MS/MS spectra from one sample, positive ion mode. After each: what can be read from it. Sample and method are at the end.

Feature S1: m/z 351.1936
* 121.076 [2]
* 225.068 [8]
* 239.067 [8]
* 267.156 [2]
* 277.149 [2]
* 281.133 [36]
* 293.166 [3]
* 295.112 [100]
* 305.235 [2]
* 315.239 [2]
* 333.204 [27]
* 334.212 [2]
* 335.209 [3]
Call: Composition C23H27O3+; not identified further. This scan alone may not settle the call. Some main peaks are unassigned, so the spectrum may be mixed. RT = 29.9 min

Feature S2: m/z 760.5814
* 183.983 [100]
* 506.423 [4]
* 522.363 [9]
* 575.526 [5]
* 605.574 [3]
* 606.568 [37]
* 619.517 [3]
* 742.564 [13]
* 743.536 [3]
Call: Composition C42H83NO8P+; not identified further. This scan alone may not settle the call. Some main peaks are unassigned, so the spectrum may be mixed. RT = 31.2 min

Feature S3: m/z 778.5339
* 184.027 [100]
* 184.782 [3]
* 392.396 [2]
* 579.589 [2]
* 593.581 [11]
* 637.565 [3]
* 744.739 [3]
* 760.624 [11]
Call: Best ion formula, uncertain: C44H77NO8P+. This scan alone may not settle the call. (p = 0.72). RT = 31.1 min.
Peaks: m/z 184.027 C8H9O3P+•

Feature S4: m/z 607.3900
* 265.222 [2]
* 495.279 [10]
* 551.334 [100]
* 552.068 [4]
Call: Best ion formula, uncertain: C38H56O4P+. This scan alone may not settle the call. Some main peaks are unassigned, so the spectrum may be mixed. RT = 31.1 min

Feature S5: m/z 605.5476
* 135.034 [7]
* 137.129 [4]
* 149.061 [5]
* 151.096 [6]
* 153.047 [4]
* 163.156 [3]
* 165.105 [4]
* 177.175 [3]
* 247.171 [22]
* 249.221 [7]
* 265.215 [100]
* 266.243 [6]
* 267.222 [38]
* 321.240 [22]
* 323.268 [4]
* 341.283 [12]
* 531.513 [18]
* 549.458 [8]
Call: Best ion formula, uncertain: C39H73O4+. This scan alone may not settle the call. (p = 0.80). RT = 31.1 min.
Peaks: m/z 151.096 C6H15O4+ | m/z 249.221 C17H29O+ | m/z 265.215 C17H29O2+ | m/z 321.240 C20H33O3+

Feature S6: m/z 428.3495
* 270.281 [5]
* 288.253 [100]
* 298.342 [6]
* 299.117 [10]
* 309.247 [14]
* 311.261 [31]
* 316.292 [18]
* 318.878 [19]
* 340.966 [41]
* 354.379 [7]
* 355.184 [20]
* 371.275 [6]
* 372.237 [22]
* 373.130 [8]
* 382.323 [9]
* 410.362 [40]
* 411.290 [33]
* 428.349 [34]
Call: Best ion formula, uncertain: C28H46NO2+. This scan alone may not settle the call. Some main peaks are unassigned, so the spectrum may be mixed. RT = 30.0 min

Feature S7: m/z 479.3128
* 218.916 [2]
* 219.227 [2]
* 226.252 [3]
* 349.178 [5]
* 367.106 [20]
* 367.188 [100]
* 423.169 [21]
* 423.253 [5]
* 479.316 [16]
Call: Tentative formulas, best first: C31H43O4+, score 0.34. RT = 31.2 min

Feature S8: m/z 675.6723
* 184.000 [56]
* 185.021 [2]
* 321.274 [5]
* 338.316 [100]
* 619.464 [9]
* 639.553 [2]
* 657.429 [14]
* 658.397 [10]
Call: Best ion formula, uncertain: C44H87N2O2+. This scan alone may not settle the call. (p = 0.72). RT = 30.1 min

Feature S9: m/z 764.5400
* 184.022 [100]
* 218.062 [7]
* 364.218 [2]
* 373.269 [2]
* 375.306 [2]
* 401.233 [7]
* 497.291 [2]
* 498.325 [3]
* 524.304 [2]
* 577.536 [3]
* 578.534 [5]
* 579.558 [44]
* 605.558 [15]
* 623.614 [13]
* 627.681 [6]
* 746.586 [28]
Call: Best ion formula, uncertain: C40H79NO10P+. This scan alone may not settle the call. RT = 31.4 min

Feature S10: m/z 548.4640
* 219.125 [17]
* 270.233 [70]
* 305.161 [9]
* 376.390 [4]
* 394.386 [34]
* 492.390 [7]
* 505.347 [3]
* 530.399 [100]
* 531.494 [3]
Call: Best ion formula, uncertain: C34H62NO4+. This scan alone may not settle the call. RT = 31.0 min

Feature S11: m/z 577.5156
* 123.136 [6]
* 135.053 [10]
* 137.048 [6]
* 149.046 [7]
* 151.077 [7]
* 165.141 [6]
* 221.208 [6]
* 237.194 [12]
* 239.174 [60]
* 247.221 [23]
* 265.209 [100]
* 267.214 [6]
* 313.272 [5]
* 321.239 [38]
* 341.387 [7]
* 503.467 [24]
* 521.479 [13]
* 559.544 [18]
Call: Composition C37H69O4+; not identified further. This scan alone may not settle the call. RT = 31.0 min

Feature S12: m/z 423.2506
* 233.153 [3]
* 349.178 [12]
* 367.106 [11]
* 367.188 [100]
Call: Mass differences fit C4H8 to 367.188. Tentative formulas, best first: C27H35O4+, score 0.80. Assuming C27H35O4+: peaks explained: 367.188 C23H27O4+, 349.178 C23H25O3+. RT = 31.2 min

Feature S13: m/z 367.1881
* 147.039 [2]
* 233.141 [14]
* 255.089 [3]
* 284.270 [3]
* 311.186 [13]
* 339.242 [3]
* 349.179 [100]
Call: Composition C23H27O4+; not identified further. This scan alone may not settle the call. (p = 0.97). RT = 31.2 min.
Peaks: m/z 349.179 C23H25O3+ (loss of H2O)

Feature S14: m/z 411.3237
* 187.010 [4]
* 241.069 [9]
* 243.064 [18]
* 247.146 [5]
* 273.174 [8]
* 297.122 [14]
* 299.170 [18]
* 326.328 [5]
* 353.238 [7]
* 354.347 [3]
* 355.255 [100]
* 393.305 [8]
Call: Composition C28H43O2+; not identified further. This scan alone may not settle the call. Some main peaks are unassigned, so the spectrum may be mixed. RT = 29.9 min

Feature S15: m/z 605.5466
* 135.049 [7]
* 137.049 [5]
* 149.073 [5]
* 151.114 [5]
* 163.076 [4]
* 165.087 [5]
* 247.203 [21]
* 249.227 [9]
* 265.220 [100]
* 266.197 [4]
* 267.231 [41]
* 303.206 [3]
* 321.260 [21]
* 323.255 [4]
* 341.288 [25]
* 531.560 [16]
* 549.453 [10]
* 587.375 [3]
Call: Best ion formula, uncertain: C39H73O4+. RT = 30.0 min

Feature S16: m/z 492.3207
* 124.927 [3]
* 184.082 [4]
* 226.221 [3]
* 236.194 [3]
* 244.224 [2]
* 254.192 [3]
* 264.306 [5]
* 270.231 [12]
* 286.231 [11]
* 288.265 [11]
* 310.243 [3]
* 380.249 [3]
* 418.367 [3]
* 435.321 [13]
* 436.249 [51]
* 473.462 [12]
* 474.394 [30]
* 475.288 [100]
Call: Best ion formula, uncertain: C28H47NO4P+. Another ion of the same compound would help confirm this. RT = 31.0 min

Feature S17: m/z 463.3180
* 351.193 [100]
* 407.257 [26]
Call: Mass differences fit C4H8 to 407.257. Tentative formulas, best first: C31H43O3+, score 0.86. Assuming C31H43O3+: main product ions: 407.257 C27H35O3+, 351.193 C23H27O3+. RT = 30.6 min

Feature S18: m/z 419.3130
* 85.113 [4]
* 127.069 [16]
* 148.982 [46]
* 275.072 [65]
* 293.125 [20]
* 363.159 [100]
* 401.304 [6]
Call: Composition C26H43O4+; not identified further. This scan alone may not settle the call. Some main peaks are unassigned, so the spectrum may be mixed. RT = 30.6 min

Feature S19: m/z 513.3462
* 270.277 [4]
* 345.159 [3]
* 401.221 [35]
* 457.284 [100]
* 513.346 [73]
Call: Best ion formula, uncertain: C32H50O3P+. (p = 0.72). RT = 30.4 min.
Peaks: m/z 401.221 C24H34O3P+ (loss of C8H16) | m/z 457.284 C28H42O3P+ (loss of C4H8) | m/z 513.346 precursor
Chance of each structure for C32H49O3P [M+H]+: CC(C)COp1oc2c(C(C)(C)C)cc(C(C)(C)C)cc2c2cc(C(C)(C)C)cc(C(C)(C)C)c2o1: 0.12 | CCCCOp1oc2c(C(C)(C)C)cc(C(C)(C)C)cc2c2cc(C(C)(C)C)cc(C(C)(C)C)c2o1 (in silico): 0.08 | CC(C)COp1oc2c(CC(C)C)cc(CC(C)C)cc2c2cc(CC(C)C)cc(CC(C)C)c2o1: 0.04 | something else: 0.76

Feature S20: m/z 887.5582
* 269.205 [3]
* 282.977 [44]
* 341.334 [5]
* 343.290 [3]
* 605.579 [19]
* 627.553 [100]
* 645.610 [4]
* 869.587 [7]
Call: Likely formula C47H83O13P ([M+H]+, ion C47H84O13P+). This scan alone may not settle the call. (p = 0.78). RT = 30.6 min.
Peaks: m/z 627.553 C38H75O6+

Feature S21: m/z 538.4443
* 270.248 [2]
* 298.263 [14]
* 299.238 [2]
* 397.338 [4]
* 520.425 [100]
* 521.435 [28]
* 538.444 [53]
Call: Best ion formula, uncertain: C32H60NO5+. This scan alone may not settle the call. Some main peaks are unassigned, so the spectrum may be mixed. RT = 29.8 min

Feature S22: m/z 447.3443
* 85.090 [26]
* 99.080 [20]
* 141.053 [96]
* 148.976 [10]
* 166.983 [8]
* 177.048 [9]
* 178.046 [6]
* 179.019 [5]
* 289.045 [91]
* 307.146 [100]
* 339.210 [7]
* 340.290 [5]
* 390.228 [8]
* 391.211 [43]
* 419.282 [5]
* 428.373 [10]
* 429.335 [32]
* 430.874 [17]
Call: Best ion formula, uncertain: C28H47O4+. Some main peaks are unassigned, so the spectrum may be mixed. RT = 31.3 min

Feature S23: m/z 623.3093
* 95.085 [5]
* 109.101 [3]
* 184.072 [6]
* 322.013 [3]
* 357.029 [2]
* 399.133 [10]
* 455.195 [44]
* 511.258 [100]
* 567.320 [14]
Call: Tentative formulas, best first: C26H47N4O13+, score 0.08. RT = 31.3 min

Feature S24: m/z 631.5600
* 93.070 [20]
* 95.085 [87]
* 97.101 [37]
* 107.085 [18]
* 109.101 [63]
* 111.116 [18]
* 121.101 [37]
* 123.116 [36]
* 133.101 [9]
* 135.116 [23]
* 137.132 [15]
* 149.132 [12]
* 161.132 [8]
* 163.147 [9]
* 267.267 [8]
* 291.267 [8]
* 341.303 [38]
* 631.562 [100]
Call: Likely formula C41H76O5 ([M+H-H2O]+, ion C41H75O4+). Likely class: Glycerolipids. (p = 0.90). RT = 30.5 min.
Peaks: m/z 93.070 C7H9+ | m/z 95.085 C7H11+ | m/z 97.101 C7H13+ | m/z 107.085 C8H11+ | m/z 109.101 C8H13+ | m/z 111.116 C8H15+ | m/z 121.101 C9H13+ | m/z 123.116 C9H15+ | m/z 133.101 C10H13+ | m/z 135.116 C10H15+ | m/z 137.132 C10H17+ | m/z 149.132 C11H17+ | m/z 161.132 C12H17+ | m/z 163.147 C12H19+ | m/z 267.267 C18H35O+ | m/z 291.267 C20H35O+ | m/z 341.303 C21H41O3+ | m/z 631.562 precursor

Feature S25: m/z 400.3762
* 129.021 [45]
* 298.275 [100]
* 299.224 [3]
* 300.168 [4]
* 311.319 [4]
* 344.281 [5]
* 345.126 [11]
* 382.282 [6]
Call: Best ion formula, uncertain: C24H50NO3+. RT = 30.1 min

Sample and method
Source: Homo sapiens
Acquired on: LTQ Orbitrap Velos
Preparation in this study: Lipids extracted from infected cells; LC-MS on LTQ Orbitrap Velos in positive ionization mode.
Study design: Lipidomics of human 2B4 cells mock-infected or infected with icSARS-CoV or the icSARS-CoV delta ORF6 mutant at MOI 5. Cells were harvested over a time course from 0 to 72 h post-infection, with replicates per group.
Treatment: mock infection
Method: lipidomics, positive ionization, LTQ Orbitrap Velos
Material: cells
Strain: 2B4
Time: 36 h post-infection
Dose: MOI 5
Project: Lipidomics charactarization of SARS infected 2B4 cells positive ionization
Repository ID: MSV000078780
